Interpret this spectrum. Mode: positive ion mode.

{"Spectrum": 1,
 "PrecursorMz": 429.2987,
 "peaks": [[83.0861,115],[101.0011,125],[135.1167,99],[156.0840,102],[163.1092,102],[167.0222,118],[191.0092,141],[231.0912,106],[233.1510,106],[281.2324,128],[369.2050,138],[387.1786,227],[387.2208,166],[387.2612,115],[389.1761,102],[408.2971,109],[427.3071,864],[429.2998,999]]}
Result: By mass alone: 135.1167 C10H15+, 83.0861 C6H11+. RT = 617 s

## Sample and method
Organism or sample type: Mus musculus
Acquired on: Bruker impact HD (Q-TOF)
Preparation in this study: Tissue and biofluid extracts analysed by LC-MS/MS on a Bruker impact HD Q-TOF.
Material: colon
Time: embryonic day 17.5
Treatment: saline (vehicle control)
Study: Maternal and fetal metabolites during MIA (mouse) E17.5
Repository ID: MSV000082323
